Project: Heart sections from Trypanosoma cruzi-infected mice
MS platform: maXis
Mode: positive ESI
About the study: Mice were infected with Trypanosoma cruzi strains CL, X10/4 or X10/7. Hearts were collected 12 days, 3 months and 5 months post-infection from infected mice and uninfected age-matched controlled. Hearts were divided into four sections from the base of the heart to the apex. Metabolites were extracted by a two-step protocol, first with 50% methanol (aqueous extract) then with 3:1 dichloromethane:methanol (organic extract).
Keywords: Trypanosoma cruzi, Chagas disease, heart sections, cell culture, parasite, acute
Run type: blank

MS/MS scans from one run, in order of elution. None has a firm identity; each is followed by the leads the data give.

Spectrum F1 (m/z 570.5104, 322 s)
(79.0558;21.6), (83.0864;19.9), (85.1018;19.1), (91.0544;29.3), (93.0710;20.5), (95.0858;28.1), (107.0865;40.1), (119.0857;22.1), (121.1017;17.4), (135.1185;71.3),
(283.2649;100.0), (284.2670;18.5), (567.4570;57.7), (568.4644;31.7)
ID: Fragments with one fitting formula: 135.1185 C10H15+, 121.1017 C9H13+, 107.0865 C8H11+, 95.0858 C7H11+, 93.0710 C7H9+, 85.1018 C6H13+, 83.0864 C6H11+, 79.0558 C6H7+. No confident formula. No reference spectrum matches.

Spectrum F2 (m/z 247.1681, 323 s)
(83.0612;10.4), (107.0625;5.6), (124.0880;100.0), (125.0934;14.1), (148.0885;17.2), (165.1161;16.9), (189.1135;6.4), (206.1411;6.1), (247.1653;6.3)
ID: Tentative composition C12H19N6+.
Peak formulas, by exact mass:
83.0612 = C4H7N2+ (C8H12N4 lost)
124.0880 = C6H10N3+ (C6H9N3 lost)
148.0885 = C8H10N3+ (C4H9N3 lost)
189.1135 = C10H13N4+ (C2H6N2 lost)
206.1411 = C10H16N5+ (C2H3N lost)
247.1653 = C12H19N6+ (precursor)

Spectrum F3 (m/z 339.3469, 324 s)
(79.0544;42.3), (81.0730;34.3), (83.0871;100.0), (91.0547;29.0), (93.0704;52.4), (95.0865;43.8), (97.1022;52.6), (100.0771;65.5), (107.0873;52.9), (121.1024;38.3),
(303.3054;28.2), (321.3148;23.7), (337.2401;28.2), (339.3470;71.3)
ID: Fragments with one fitting formula: 121.1024 C9H13+, 107.0873 C8H11+, 100.0771 C5H10NO+, 97.1022 C7H13+, 95.0865 C7H11+, 93.0704 C7H9+, 91.0547 C7H7+, 83.0871 C6H11+, 79.0544 C6H7+. No confident formula. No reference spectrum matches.

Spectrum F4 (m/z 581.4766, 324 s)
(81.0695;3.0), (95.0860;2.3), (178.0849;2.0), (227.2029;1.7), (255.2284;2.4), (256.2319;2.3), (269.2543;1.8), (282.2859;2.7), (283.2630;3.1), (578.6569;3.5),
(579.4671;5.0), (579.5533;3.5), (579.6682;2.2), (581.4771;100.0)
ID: Fragments with one fitting formula: 95.0860 C7H11+. No confident formula. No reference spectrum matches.

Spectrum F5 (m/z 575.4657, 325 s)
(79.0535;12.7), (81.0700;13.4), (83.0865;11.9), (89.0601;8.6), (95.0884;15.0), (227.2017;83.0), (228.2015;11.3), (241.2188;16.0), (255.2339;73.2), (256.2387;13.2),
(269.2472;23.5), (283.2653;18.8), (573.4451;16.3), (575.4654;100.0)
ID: Fragments with one fitting formula: 89.0601 C4H9O2+, 83.0865 C6H11+. No confident formula. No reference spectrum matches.

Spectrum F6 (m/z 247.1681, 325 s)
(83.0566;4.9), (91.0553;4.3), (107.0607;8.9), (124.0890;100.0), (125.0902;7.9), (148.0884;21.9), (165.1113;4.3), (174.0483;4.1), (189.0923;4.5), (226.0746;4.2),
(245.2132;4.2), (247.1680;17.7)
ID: Ion formula C12H19N6+; adduct and structure open. A better scan would help confirm this. Much of the strong signal is not assigned to this ion.

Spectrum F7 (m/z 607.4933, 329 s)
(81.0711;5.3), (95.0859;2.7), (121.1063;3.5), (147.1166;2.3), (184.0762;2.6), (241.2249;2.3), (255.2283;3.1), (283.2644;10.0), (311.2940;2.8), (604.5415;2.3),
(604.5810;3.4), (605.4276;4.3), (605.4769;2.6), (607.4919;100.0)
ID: Tentative composition C37H67O6+.

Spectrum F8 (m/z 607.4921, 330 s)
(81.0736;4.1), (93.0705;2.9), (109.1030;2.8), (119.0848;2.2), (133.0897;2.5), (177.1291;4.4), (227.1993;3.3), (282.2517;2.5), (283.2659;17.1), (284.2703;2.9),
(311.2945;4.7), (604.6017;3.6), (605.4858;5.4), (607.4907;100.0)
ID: Fragments with one fitting formula: 109.1030 C8H13+, 93.0705 C7H9+. No confident formula. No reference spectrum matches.

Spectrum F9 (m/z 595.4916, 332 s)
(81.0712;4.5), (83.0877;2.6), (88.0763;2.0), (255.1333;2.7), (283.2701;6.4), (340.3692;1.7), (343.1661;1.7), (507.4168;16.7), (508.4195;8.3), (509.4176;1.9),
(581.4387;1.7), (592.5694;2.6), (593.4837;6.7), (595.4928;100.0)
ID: Fragments with one fitting formula: 88.0763 C4H10NO+, 81.0712 C6H9+. No confident formula. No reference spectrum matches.

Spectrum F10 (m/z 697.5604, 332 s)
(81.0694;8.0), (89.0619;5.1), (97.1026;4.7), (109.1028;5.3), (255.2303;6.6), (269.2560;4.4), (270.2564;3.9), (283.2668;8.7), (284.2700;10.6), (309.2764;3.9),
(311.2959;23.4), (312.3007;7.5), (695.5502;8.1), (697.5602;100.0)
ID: Fragments with one fitting formula: 109.1028 C8H13+, 97.1026 C7H13+. No confident formula. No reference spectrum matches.

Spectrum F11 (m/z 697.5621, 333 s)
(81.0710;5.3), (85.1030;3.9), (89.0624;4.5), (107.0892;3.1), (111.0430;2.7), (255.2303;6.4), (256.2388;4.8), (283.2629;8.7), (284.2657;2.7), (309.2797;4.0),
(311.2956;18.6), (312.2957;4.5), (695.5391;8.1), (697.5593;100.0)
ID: Fragments with one fitting formula: 81.0710 C6H9+. No confident formula. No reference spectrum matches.

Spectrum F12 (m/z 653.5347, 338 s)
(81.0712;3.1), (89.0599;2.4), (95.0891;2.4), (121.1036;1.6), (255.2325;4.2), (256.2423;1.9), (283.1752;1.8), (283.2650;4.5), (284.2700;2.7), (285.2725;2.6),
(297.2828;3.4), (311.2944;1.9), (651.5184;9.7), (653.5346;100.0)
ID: Fragments with one fitting formula: 89.0599 C4H9O2+, 81.0712 C6H9+. No confident formula. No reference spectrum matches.

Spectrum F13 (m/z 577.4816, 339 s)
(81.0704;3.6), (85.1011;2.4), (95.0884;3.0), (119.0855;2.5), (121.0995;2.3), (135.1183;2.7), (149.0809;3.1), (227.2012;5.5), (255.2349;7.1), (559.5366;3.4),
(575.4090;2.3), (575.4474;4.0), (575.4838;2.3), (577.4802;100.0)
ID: Fragments with one fitting formula: 135.1183 C10H15+, 85.1011 C6H13+, 81.0704 C6H9+. No confident formula. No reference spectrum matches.

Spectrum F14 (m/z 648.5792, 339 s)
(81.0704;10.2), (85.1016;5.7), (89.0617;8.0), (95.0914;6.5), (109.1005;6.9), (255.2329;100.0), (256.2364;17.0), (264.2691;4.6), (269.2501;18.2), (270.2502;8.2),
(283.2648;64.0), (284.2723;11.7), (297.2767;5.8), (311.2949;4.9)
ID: Fragments with one fitting formula: 85.1016 C6H13+, 81.0704 C6H9+. No confident formula. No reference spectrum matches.

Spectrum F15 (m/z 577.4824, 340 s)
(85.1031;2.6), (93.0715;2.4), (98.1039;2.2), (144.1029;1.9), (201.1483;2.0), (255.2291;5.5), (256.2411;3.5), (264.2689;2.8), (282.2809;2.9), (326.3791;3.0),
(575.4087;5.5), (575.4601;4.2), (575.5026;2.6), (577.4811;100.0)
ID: Fragments with one fitting formula: 93.0715 C7H9+. No confident formula. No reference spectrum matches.

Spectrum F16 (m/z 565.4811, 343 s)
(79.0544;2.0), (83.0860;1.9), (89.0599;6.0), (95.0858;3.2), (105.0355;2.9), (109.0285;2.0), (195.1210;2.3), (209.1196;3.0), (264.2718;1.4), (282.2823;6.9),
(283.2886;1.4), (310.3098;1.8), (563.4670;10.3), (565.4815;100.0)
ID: Fragments with one fitting formula: 95.0858 C7H11+, 89.0599 C4H9O2+, 83.0860 C6H11+. No confident formula. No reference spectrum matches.

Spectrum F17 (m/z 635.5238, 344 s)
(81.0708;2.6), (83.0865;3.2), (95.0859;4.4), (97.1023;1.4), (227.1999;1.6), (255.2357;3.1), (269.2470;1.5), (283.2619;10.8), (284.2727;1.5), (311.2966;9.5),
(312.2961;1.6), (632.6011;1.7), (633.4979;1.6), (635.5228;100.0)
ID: Fragments with one fitting formula: 97.1023 C7H13+, 95.0859 C7H11+, 83.0865 C6H11+, 81.0708 C6H9+. No confident formula. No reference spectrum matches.

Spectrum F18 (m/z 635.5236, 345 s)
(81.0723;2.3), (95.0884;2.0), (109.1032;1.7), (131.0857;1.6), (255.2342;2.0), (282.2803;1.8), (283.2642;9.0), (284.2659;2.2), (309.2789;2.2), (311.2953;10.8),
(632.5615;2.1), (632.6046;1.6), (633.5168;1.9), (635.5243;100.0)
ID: Tentative composition C39H71O6+.
Peak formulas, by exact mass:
131.0857 = C10H11+
255.2342 = C16H31O2+
283.2642 = C18H35O2+
309.2789 = C20H37O2+
311.2953 = C20H39O2+
635.5243 = C39H71O6+ (precursor)

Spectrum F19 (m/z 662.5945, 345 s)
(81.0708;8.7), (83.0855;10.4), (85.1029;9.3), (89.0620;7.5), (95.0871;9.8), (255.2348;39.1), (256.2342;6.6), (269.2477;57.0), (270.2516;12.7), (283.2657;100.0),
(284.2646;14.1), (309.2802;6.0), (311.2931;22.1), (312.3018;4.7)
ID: Fragments with one fitting formula: 95.0871 C7H11+, 83.0855 C6H11+, 81.0708 C6H9+. No confident formula. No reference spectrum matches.

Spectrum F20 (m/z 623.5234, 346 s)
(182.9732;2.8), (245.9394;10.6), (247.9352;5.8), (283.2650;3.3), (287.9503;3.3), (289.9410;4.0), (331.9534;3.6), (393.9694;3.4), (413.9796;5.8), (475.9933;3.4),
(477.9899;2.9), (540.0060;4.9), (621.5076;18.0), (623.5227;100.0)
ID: No confident formula. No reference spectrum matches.

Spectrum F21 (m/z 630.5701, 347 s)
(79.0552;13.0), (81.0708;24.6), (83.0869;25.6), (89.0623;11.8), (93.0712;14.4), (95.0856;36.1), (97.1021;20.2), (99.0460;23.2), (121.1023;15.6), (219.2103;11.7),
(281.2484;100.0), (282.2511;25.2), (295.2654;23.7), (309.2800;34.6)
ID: Fragments with one fitting formula: 121.1023 C9H13+, 97.1021 C7H13+, 93.0712 C7H9+, 83.0869 C6H11+, 81.0708 C6H9+, 79.0552 C6H7+. No confident formula. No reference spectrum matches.

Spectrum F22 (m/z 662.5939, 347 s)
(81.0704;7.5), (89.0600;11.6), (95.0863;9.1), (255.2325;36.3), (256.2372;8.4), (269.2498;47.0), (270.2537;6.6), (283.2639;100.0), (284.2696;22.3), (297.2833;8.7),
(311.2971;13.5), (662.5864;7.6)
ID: Fragments with one fitting formula: 95.0863 C7H11+, 89.0600 C4H9O2+, 81.0704 C6H9+. No confident formula. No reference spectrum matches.

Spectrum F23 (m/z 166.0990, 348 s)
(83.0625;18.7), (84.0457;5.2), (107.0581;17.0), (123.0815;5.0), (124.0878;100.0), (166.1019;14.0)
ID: Ion C8H12N3O+, likely [M+H]+ of C8H11N3O; structure open. A better scan would help confirm this.
Peak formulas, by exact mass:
84.0457 = C4H6NO+ (C4H6N2 lost)
124.0878 = C6H10N3+ (C2H2O lost)

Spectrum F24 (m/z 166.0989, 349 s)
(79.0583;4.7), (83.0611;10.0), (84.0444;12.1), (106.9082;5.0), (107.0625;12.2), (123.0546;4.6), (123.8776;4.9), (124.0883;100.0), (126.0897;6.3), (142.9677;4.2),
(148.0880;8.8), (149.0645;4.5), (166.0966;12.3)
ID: Ion formula C8H12N3O+; adduct and structure open. A better scan would help confirm this.

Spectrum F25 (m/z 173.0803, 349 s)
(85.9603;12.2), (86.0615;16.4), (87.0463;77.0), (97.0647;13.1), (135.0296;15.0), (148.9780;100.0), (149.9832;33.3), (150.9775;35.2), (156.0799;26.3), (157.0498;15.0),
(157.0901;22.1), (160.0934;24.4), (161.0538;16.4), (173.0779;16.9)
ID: The ion at 87.0463 would be the monomer if this is a proton-bound dimer. No confident formula. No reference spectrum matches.

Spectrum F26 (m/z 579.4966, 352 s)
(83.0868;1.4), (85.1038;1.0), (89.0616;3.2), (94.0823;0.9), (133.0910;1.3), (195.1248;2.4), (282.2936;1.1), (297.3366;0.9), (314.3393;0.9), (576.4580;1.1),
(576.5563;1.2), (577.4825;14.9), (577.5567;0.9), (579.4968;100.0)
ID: Tentative composition C34H68NaO5+. Another ion of the same compound would help confirm this.

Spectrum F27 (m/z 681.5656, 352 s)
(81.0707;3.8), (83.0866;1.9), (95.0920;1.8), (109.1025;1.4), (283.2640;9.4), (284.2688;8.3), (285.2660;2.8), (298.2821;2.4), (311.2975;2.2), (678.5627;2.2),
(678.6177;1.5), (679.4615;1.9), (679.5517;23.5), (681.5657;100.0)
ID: Fragments with one fitting formula: 109.1025 C8H13+, 83.0866 C6H11+, 81.0707 C6H9+. No confident formula. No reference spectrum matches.

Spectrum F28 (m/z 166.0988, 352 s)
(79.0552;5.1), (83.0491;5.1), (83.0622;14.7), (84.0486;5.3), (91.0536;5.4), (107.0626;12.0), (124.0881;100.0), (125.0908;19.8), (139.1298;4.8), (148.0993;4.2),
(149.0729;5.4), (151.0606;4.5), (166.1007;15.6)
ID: Ion C8H12N3O+, likely [M+H]+ of C8H11N3O; structure open. Likely class: Organonitrogen compounds. A better scan would help confirm this.
Peak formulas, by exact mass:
79.0552 = C6H7+ (C2H5N3O lost)
83.0491 = C5H7O+ (C3H5N3 lost)
91.0536 = C7H7+ (CH5N3O lost)
124.0881 = C6H10N3+ (C2H2O lost)

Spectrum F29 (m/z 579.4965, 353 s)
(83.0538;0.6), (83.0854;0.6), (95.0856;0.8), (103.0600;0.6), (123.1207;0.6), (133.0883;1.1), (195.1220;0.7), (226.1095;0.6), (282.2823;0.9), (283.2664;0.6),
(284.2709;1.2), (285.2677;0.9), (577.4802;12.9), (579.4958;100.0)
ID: Tentative composition C34H68NaO5+. Another ion of the same compound would help confirm this.
